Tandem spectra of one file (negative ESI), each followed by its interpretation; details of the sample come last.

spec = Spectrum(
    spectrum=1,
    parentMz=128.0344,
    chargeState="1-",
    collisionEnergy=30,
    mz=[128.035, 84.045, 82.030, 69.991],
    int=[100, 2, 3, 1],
    ion=["C5H6NO3- precursor", "C4H6NO- loss of CO2", "C4H4NO- loss of CH2O2", ""]
)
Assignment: Ion formula probably C5H6NO3-. Observed at 5.2 min.

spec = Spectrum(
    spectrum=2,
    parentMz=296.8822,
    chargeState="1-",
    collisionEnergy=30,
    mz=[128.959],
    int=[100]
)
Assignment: Likely inorganic or metal-containing ion. Observed at 5.3 min.

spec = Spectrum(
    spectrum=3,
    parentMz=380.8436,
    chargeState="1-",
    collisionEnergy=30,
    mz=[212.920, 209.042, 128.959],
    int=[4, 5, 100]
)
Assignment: Likely inorganic or metal-containing ion. Observed at 5.5 min.

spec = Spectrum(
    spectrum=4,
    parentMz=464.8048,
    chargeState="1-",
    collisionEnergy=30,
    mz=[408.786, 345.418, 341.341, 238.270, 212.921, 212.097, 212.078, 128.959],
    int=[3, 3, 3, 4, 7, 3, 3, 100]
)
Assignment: Likely inorganic or metal-containing ion. Observed at 5.5 min.

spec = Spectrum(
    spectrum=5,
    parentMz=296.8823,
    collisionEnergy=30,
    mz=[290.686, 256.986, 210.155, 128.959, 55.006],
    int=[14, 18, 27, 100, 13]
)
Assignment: Likely inorganic or metal-containing ion. Observed at 5.5 min.

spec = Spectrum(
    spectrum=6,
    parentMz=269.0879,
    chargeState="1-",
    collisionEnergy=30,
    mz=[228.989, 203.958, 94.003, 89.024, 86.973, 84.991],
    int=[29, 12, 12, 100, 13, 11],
    ion=["", "", "", "C3H5O3-", "", ""]
)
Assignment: Ion formula probably C9H17O9-. This scan alone may not settle the call. Observed at 5.6 min.

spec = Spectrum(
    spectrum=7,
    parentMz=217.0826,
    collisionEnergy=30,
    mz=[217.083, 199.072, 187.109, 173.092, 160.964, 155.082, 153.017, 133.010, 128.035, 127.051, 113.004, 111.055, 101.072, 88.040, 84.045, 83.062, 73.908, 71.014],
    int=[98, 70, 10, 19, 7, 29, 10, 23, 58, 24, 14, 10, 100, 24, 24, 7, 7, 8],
    ion=["C8H13N2O5- precursor", "C8H11N2O4- loss of H2O", "", "C7H13N2O3- loss of CO2", "", "C7H11N2O2- loss of CH2O3", "", "", "C5H6NO3- loss of C3H7NO2", "C5H7N2O2- loss of C3H6O3", "", "C5H7N2O-", "C4H9N2O-", "C3H6NO2-", "C4H6NO-", "C4H7N2-", "", "C3H3O2-"]
)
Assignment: [M-H]- of C8H14N2O5; best candidate, uncertain: N-lactoylglutamine, CC(O)C(=O)NC(CCC(N)=O)C(=O)O. Observed at 5.7 min.
Chance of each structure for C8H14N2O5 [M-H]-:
- N-lactoylglutamine, CC(O)C(=O)NC(CCC(N)=O)C(=O)O, p=0.66
- something else, p=0.34

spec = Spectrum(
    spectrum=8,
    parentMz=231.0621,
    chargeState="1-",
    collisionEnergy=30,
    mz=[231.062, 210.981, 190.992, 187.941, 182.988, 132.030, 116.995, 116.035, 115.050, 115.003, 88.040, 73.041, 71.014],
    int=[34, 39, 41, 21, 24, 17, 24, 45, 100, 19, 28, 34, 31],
    ion=["C8H11N2O6- precursor", "", "", "", "", "C4H6NO4- loss of C4H5NO2", "C2HN2O4-", "C4H6NO3-", "C4H7N2O2-", "C4H3O4-", "C3H6NO2-", "C2H5N2O-", "C3H3O2-"]
)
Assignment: [M-H]- of C8H12N2O6; a weak lead is 2-[(2-acetamidoacetyl)amino]butanedioic acid, CC(=O)NCC(=O)NC(CC(=O)O)C(=O)O or something close to it. Likely class: Carboxylic acids and derivatives. Observed at 5.7 min.
Chance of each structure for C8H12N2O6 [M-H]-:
- 2-[(2-acetamidoacetyl)amino]butanedioic acid, CC(=O)NCC(=O)NC(CC(=O)O)C(=O)O, p=0.63
- something else, p=0.37

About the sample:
Instrument: Thermo Q Exactive HF hybrid Orbitrap
Study design: HEK293T cells transfected with GFP or SCCPDH-Myc were treated with DMSO or the CF corrector VX-445 to probe the off-target SCCPDH. Untargeted metabolomics tests whether SCCPDH overexpression alters amino acid metabolism and whether VX-445 gives opposite changes.
Sample metadata: run type: pooled QC; material: HEK cells; chromatography: HILIC; XBridge BEH Amide (100 x 2.1mm,2.5um)
Title: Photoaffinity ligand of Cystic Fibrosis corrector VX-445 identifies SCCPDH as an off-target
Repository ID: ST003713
